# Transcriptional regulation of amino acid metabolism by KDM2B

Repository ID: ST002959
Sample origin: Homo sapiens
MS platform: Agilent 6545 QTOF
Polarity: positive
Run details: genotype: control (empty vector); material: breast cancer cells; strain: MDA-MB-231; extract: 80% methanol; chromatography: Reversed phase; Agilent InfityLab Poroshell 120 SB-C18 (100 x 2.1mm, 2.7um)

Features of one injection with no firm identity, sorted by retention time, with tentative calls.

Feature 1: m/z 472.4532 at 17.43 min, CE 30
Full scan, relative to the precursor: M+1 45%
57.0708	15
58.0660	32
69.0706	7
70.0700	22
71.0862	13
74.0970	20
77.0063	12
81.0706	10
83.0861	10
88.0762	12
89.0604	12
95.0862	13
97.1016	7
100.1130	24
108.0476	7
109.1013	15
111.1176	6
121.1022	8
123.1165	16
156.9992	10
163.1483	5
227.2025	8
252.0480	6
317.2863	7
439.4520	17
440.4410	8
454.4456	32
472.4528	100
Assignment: Losses from the precursor: H2O to 454.4456. By mass alone: 163.1483 C12H19+, 111.1176 C8H15+, 109.1013 C8H13+, 97.1016 C7H13+, 95.0862 C7H11+, 89.0604 C4H9O2+, 88.0762 C4H10NO+, 83.0861 C6H11+, 81.0706 C6H9+, 74.0970 C4H12N+, 71.0862 C5H11+, 69.0706 C5H9+. Possible markers: 89.0604 (polyethylene glycol unit). No formula scored well. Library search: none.

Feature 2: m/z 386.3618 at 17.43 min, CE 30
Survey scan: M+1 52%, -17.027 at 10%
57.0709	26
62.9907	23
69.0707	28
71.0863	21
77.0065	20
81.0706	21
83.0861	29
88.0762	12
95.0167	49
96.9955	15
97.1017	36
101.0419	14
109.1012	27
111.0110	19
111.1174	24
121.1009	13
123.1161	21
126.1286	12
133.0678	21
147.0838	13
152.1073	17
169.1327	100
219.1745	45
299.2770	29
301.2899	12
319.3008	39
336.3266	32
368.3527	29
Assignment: The ion is C23H48NO3+.

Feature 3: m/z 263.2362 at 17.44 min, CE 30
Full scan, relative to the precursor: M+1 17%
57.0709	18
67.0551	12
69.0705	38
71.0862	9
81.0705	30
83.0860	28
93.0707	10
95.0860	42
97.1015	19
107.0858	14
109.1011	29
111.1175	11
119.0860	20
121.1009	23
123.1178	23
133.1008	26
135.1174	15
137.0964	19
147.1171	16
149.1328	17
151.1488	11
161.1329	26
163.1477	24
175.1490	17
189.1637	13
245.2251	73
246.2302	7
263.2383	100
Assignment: The ion is C18H31O+. Class: Fatty Acyls. (p = 1.00).
Peak assignments: 57.0709 = C4H9+ | 67.0551 = C5H7+ | 69.0705 = C5H9+ | 71.0862 = C5H11+ | 81.0705 = C6H9+ | 83.0860 = C6H11+ | 93.0707 = C7H9+ | 95.0860 = C7H11+ | 97.1015 = C7H13+ | 107.0858 = C8H11+ | 109.1011 = C8H13+ | 111.1175 = C8H15+ | 119.0860 = C9H11+ | 121.1009 = C9H13+ | 123.1178 = C9H15+ | 133.1008 = C10H13+ | 135.1174 = C10H15+ | 137.0964 = C9H13O+ | 147.1171 = C11H15+ | 149.1328 = C11H17+ | 151.1488 = C11H19+ | 161.1329 = C12H17+ | 163.1477 = C12H19+ | 175.1490 = C13H19+ loss of C5H12O | 189.1637 = C14H21+ loss of C4H10O | 263.2383 = precursor

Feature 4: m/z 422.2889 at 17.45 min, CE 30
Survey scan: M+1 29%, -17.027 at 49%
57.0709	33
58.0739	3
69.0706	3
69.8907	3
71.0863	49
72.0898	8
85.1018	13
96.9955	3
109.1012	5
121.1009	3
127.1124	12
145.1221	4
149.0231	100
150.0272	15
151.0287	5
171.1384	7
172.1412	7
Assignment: Ion C24H40NO5+, likely [M+NH4]+ of C24H36O5; structure open. Class: Benzene and substituted derivatives. (p = 0.89).
Peak assignments: 57.0709 = C4H9+ | 71.0863 = C5H11+ | 85.1018 = C6H13+ | 109.1012 = C8H13+ | 127.1124 = C8H15O+ | 145.1221 = C8H17O2+ | 149.0231 = C8H5O3+ | 171.1384 = C10H19O2+

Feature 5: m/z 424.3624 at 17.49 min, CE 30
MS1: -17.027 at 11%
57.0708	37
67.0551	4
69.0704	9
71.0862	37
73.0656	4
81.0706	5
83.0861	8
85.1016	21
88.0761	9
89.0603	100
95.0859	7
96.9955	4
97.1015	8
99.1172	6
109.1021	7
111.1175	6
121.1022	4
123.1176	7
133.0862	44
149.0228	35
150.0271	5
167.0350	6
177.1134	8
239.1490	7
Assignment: Likely Laureth-5, CCCCCCCCCCCCOCCOCCOCCOCCOCCO or a close isomer (C22H46O6, [M+NH4]+). Class: Organooxygen compounds. (p = 0.83).
Peak assignments: 57.0708 = C4H9+ | 67.0551 = C5H7+ | 69.0704 = C5H9+ | 71.0862 = C5H11+ | 81.0706 = C6H9+ | 83.0861 = C6H11+ | 85.1016 = C6H13+ | 95.0859 = C7H11+ | 97.1015 = C7H13+ | 99.1172 = C7H15+ | 109.1021 = C8H13+ | 111.1175 = C8H15+ | 123.1176 = C9H15+ | 239.1490 = C10H23O6+
Possible structures for C22H46O6 [M+NH4]+ (probability): Laureth-5, CCCCCCCCCCCCOCCOCCOCCOCCOCCO: 0.37 | CCCCCCCCC(C)CCOCCOCCOCCOCCOCCO: 0.05 | something else: 0.58

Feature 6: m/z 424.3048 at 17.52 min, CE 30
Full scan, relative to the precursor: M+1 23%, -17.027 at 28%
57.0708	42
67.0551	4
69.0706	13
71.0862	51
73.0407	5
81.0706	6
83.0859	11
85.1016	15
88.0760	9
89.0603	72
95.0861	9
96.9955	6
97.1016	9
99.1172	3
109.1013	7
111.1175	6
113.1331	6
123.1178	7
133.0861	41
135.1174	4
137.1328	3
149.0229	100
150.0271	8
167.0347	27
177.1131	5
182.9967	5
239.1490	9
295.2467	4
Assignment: Ion formula probably C24H42NO5+. The call may need more than this one scan. (p = 0.62).
Peak assignments: 57.0708 = C4H9+ | 69.0706 = C5H9+ | 71.0862 = C5H11+ | 81.0706 = C6H9+ | 83.0859 = C6H11+ | 85.1016 = C6H13+ | 95.0861 = C7H11+ | 97.1016 = C7H13+ | 109.1013 = C8H13+ | 111.1175 = C8H15+ | 113.1331 = C8H17+ | 123.1178 = C9H15+ | 149.0229 = C8H5O3+ | 167.0347 = C8H7O4+

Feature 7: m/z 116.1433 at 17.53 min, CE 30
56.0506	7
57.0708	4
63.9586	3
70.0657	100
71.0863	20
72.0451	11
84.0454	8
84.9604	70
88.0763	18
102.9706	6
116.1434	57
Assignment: Losses from the precursor: C2H7N to 71.0863. By mass alone: 71.0863 C5H11+. No formula scored well. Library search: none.

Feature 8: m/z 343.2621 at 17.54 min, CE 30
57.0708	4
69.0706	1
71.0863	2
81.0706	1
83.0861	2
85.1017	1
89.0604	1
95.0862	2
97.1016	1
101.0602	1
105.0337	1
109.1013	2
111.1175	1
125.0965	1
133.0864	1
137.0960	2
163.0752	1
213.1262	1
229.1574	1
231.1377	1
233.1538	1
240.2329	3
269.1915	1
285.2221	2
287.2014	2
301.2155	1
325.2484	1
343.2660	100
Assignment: Ion formula probably C23H35O2+. (p = 0.56).
Peak assignments: 57.0708 = C4H9+ | 69.0706 = C5H9+ | 71.0863 = C5H11+ | 81.0706 = C6H9+ | 83.0861 = C6H11+ | 85.1017 = C6H13+ | 95.0862 = C7H11+ | 97.1016 = C7H13+ | 101.0602 = C5H9O2+ | 105.0337 = C7H5O+ | 109.1013 = C8H13+ | 111.1175 = C8H15+ | 125.0965 = C8H13O+ | 137.0960 = C9H13O+ | 163.0752 = C10H11O2+ | 233.1538 = C15H21O2+ | 269.1915 = C19H25O+ loss of C4H10O | 285.2221 = C20H29O+ loss of C3H6O | 287.2014 = C19H27O2+ loss of C4H8 | 343.2660 = precursor

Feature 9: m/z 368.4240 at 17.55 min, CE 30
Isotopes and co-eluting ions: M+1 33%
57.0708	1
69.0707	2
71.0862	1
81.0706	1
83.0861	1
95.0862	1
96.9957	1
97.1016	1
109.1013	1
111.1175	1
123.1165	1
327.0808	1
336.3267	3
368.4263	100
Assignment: Ion formula probably C25H54N+.

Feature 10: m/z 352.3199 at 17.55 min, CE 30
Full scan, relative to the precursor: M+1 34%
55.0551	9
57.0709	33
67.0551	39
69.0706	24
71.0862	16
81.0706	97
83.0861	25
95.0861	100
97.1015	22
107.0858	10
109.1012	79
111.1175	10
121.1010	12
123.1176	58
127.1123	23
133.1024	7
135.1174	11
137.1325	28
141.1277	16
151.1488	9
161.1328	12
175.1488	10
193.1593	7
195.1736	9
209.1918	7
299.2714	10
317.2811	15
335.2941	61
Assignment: A weak lead: FA 22:3, C22H38O2, [M+NH4]+. (p = 0.51).
Peak assignments: 55.0551 = C4H7+ | 57.0709 = C4H9+ | 67.0551 = C5H7+ | 69.0706 = C5H9+ | 71.0862 = C5H11+ | 81.0706 = C6H9+ | 83.0861 = C6H11+ | 95.0861 = C7H11+ | 97.1015 = C7H13+ | 107.0858 = C8H11+ | 109.1012 = C8H13+ | 111.1175 = C8H15+ | 121.1010 = C9H13+ | 123.1176 = C9H15+ | 127.1123 = C8H15O+ | 133.1024 = C10H13+ | 135.1174 = C10H15+ | 137.1325 = C10H17+ | 141.1277 = C9H17O+ | 151.1488 = C11H19+ | 161.1328 = C12H17+ | 175.1488 = C13H19+ | 193.1593 = C13H21O+

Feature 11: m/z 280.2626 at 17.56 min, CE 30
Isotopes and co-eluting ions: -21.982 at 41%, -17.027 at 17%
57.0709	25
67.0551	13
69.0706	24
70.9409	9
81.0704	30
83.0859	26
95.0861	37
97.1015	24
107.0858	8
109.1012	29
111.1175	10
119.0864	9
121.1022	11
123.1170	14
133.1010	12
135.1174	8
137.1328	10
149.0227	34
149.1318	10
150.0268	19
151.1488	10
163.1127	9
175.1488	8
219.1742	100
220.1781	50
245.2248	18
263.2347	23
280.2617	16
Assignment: Ion formula probably C18H34NO+. (p = 0.88).
Peak assignments: 57.0709 = C4H9+ | 67.0551 = C5H7+ | 69.0706 = C5H9+ | 81.0704 = C6H9+ | 83.0859 = C6H11+ | 95.0861 = C7H11+ | 97.1015 = C7H13+ | 107.0858 = C8H11+ | 109.1012 = C8H13+ | 111.1175 = C8H15+ | 119.0864 = C9H11+ | 121.1022 = C9H13+ | 123.1170 = C9H15+ | 133.1010 = C10H13+ | 135.1174 = C10H15+ | 137.1328 = C10H17+ | 151.1488 = C11H19+ | 280.2617 = precursor

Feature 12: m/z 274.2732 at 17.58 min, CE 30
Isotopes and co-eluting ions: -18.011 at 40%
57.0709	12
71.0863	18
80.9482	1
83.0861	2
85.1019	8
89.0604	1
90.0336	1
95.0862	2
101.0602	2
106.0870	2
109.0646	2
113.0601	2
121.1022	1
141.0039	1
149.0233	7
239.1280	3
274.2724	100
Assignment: By mass alone: 106.0870 C4H12NO2+, 89.0604 C4H9O2+, 85.1019 C6H13+, 71.0863 C5H11+. No formula scored well. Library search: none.

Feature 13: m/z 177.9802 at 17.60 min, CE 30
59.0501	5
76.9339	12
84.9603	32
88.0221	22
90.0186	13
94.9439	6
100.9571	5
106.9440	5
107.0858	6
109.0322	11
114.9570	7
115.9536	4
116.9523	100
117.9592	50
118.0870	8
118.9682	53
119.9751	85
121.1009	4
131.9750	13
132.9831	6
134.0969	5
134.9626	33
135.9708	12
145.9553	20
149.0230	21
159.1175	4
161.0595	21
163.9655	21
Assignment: Likely inorganic or metal-containing ion. (p = 0.80)

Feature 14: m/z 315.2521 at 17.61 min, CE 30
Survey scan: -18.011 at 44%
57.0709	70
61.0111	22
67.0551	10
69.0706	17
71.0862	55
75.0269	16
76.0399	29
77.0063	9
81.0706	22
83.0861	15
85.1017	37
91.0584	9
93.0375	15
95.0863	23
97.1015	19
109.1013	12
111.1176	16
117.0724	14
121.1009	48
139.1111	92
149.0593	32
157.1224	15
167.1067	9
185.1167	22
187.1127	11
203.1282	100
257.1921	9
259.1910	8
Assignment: Tentatively Dibutyl sebacate, CCCCOC(=O)CCCCCCCCC(=O)OCCCC or a related isomer (C18H34O4, [M+H]+). (p = 0.63).
Peak assignments: 57.0709 = C4H9+ | 67.0551 = C5H7+ | 69.0706 = C5H9+ | 71.0862 = C5H11+ | 81.0706 = C6H9+ | 83.0861 = C6H11+ | 85.1017 = C6H13+ | 95.0863 = C7H11+ | 97.1015 = C7H13+ | 109.1013 = C8H13+ | 111.1176 = C8H15+ | 121.1009 = C9H13+ | 157.1224 = C9H17O2+ | 167.1067 = C10H15O2+ | 203.1282 = C10H19O4+ | 259.1910 = C14H27O4+ loss of C4H8

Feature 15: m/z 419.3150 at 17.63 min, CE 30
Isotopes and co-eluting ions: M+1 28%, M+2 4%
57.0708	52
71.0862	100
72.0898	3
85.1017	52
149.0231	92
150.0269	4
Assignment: By mass alone: 85.1017 C6H13+, 71.0862 C5H11+. No formula scored well. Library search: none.

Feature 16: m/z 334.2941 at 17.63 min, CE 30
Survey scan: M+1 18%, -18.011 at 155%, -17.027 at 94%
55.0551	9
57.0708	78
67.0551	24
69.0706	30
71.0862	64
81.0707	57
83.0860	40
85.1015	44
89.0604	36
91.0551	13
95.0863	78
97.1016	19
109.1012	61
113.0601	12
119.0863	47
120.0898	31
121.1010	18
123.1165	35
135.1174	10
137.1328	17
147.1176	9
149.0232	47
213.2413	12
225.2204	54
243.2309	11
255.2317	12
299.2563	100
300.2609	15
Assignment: The ion is C18H40NO4+. (p = 1.00).
Peak assignments: 55.0551 = C4H7+ | 57.0708 = C4H9+ | 67.0551 = C5H7+ | 69.0706 = C5H9+ | 71.0862 = C5H11+ | 81.0707 = C6H9+ | 83.0860 = C6H11+ | 85.1015 = C6H13+ | 91.0551 = C7H7+ | 95.0863 = C7H11+ | 97.1016 = C7H13+ | 109.1012 = C8H13+ | 113.0601 = C6H9O2+ | 119.0863 = C9H11+ | 121.1010 = C9H13+ | 123.1165 = C9H15+ | 135.1174 = C10H15+ | 137.1328 = C10H17+ | 147.1176 = C11H15+ | 255.2317 = C16H31O2+ loss of C2H9NO2

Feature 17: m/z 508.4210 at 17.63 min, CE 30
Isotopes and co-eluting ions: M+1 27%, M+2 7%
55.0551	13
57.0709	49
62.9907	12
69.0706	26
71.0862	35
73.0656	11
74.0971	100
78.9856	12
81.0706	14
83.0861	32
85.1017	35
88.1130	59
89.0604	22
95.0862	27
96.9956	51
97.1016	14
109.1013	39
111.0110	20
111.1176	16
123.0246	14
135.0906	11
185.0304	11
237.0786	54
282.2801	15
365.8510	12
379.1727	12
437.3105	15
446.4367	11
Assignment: By mass alone: 111.1176 C8H15+, 109.1013 C8H13+, 97.1016 C7H13+, 95.0862 C7H11+, 89.0604 C4H9O2+, 85.1017 C6H13+, 83.0861 C6H11+, 81.0706 C6H9+, 74.0971 C4H12N+, 73.0656 C4H9O+, 71.0862 C5H11+, 69.0706 C5H9+. Possible markers: 89.0604 (polyethylene glycol unit). No formula scored well. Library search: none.

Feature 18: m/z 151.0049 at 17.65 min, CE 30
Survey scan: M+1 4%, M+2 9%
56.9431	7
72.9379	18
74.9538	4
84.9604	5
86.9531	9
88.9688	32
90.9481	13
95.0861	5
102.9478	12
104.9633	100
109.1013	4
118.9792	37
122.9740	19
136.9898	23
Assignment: Likely inorganic or metal-containing ion. (p = 0.80)

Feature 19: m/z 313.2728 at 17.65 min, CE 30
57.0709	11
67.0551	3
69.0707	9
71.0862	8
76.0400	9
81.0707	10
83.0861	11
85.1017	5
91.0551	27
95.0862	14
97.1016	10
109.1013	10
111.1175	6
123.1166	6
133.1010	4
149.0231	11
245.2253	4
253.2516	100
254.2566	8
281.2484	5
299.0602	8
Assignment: Ion C19H37O3+, likely [M+H]+ of C19H36O3; structure open.
